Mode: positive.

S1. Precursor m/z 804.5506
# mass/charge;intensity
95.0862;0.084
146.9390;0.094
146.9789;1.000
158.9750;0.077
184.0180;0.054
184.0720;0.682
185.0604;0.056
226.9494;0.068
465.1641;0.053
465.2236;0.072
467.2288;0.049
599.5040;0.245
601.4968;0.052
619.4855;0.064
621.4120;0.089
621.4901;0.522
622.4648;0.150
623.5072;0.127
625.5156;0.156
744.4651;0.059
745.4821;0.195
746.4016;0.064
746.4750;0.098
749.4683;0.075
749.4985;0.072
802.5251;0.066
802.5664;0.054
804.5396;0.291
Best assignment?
Tentative composition C44H80NNaO8P+. (p = 0.60). Observed at 675 s.
Peak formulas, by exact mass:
  m/z 95.0862 C7H11+
  m/z 185.0604 C12H9O2+
  m/z 465.1641 C21H31NaO8P+
  m/z 621.4901 C41H65O4+
  m/z 745.4821 C41H71NaO8P+ (loss of C3H9N)
  m/z 746.4750 C40H70NNaO8P+ (loss of C4H10)

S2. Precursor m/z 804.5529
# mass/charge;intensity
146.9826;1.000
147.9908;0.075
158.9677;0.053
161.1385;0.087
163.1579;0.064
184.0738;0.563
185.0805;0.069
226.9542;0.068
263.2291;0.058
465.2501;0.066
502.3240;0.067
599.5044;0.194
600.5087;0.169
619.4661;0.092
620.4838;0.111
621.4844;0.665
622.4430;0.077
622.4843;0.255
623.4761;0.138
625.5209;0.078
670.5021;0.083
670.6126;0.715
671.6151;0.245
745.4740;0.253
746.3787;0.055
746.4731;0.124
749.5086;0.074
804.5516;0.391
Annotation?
Probably PC 38:7, C46H78NO8P, as [M+H]+. (p = 0.76). Observed at 705 s.
Peak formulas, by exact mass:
  m/z 146.9826 C4H4O4P+
  m/z 158.9677 CH4O7P+
  m/z 184.0738 C5H15NO4P+
  m/z 185.0805 C9H13O4+
  m/z 599.5044 C39H67O4+
  m/z 745.4740 C43H70O8P+ (loss of C3H9N)
  m/z 746.4731 C42H69NO8P+ (loss of C4H10)
  m/z 749.5086 C43H74O8P+ (loss of C3H5N)
  m/z 804.5516 C46H79NO8P+ (precursor)

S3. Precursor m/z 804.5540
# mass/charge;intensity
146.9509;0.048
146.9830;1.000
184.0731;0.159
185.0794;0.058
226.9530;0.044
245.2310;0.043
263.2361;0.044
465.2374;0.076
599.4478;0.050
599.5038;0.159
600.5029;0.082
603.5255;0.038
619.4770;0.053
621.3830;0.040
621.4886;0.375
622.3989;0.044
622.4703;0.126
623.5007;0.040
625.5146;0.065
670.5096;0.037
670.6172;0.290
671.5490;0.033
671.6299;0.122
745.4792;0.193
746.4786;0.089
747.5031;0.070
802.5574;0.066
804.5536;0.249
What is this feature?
C46H79NO8P+; most likely C46H78NO8P as [M+H]+. No structure assigned. Likely class: Glycerophospholipids. (p = 0.76). Observed at 707 s.
Peak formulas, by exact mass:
  m/z 146.9830 C4H4O4P+
  m/z 184.0731 C5H15NO4P+
  m/z 263.2361 C18H31O+
  m/z 465.2374 C25H38O6P+
  m/z 599.5038 C39H67O4+
  m/z 745.4792 C43H70O8P+ (loss of C3H9N)
  m/z 746.4786 C42H69NO8P+ (loss of C4H10)
  m/z 804.5536 C46H79NO8P+ (precursor)

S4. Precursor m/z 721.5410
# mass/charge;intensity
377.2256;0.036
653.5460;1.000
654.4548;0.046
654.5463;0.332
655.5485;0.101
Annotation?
Candidate ion formulas, none certain: C39H78O9P+, score 0.10. Observed at 648 s.

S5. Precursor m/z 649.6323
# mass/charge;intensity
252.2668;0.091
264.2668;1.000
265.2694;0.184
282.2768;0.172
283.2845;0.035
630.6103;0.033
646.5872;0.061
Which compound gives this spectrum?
Tentatively the lipid Cer 42:2;O2 (C42H81NO3, [M+H]+). The selected precursor is its M+1 isotope peak. (p = 0.55). Observed at 691 s.

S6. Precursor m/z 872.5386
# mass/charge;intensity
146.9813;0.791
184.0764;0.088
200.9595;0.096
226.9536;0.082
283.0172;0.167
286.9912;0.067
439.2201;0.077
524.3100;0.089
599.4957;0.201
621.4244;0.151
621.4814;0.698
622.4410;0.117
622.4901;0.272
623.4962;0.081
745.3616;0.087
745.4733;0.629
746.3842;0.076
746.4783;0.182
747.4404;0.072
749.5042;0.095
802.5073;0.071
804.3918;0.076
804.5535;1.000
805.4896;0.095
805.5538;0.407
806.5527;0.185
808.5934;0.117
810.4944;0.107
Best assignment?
Tentative composition C47H80NNaO10P+. This ion alone may not settle the call. (p = 0.58). Observed at 730 s.
Peak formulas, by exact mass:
  m/z 146.9813 C2H5NaO4P+
  m/z 184.0764 C12H10NO+

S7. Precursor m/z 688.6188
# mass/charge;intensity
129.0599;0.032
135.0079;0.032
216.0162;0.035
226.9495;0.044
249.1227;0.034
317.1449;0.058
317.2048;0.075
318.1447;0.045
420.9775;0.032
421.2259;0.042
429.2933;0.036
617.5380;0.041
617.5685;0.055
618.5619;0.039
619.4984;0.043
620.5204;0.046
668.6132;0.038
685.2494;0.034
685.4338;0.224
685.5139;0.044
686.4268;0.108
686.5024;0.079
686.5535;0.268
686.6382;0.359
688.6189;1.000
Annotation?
Likely inorganic or metal-containing ion. A better scan would help confirm this. (p = 0.78). Observed at 653 s.

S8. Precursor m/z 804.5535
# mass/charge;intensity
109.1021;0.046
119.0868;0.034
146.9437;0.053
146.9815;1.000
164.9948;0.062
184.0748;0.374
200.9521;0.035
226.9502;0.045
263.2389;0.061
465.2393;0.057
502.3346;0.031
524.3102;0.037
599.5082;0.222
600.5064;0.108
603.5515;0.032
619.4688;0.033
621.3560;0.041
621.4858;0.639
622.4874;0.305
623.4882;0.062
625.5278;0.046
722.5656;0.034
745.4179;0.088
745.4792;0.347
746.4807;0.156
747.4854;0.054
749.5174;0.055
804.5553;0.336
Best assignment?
Tentatively the lipid PC 36:4 (C44H80NO8P, [M+Na]+). (p = 0.59). Observed at 726 s.
Peak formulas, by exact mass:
  m/z 109.1021 C8H13+
  m/z 146.9815 C2H5NaO4P+
  m/z 184.0748 C12H10NO+
  m/z 599.5082 C34H73NaO4P+
  m/z 621.3560 C32H55NaO8P+
  m/z 745.4792 C41H71NaO8P+ (loss of C3H9N)
  m/z 804.5553 C44H80NNaO8P+ (precursor)

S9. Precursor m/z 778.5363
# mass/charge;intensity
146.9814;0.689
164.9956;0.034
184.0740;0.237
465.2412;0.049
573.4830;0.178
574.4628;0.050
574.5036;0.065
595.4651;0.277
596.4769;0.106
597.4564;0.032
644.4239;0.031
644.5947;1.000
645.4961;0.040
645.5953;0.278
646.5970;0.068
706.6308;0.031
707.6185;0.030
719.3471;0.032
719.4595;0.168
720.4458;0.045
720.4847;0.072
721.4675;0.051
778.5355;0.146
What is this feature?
Composition C44H77NO8P+; not identified further. Some main peaks are unassigned, so the spectrum may be mixed. Observed at 693 s.

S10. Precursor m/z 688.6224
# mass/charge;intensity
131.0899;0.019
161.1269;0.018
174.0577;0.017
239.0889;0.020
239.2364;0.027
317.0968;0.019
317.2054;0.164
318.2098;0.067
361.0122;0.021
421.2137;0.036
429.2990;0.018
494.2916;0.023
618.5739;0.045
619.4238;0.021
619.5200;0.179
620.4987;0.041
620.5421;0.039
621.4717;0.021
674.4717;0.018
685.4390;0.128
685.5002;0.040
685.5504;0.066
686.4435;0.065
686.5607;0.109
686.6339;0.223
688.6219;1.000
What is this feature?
Likely inorganic or metal-containing ion. A better scan would help confirm this. (p = 0.77). Observed at 656 s.

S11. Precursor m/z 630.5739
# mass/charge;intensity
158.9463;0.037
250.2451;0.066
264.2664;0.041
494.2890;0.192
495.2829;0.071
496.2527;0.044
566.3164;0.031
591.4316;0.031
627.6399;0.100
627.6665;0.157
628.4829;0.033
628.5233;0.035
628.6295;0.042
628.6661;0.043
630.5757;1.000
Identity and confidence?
Tentative composition C39H77NNaO3+. A better scan would help confirm this. Observed at 662 s.

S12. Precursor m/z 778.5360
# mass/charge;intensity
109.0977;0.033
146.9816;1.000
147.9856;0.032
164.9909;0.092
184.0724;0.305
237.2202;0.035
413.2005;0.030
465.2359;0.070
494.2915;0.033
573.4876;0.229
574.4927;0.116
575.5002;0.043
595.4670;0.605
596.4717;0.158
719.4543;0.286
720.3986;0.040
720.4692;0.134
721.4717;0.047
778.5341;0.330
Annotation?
C42H78NNaO8P+; most likely C42H78NO8P as [M+Na]+. No structure assigned. (p = 0.86). Observed at 675 s.
Peak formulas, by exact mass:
  m/z 146.9816 C2H5NaO4P+
  m/z 164.9909 C2H7NaO5P+
  m/z 465.2359 C23H39NaO6P+
  m/z 778.5341 C42H78NNaO8P+ (precursor)

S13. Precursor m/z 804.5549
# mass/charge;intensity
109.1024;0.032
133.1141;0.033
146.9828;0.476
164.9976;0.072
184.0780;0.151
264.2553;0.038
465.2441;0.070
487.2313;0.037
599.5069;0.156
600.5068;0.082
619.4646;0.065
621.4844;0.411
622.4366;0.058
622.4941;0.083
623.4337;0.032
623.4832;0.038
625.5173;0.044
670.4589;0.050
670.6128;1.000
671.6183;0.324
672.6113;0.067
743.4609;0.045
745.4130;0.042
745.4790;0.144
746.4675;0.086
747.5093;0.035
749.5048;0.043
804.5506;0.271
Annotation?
Tentative composition C46H79NO8P+. Some main peaks are unassigned, so the spectrum may be mixed. Observed at 698 s.

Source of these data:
Source given for the study: animalia
MS platform: maXis
Preparation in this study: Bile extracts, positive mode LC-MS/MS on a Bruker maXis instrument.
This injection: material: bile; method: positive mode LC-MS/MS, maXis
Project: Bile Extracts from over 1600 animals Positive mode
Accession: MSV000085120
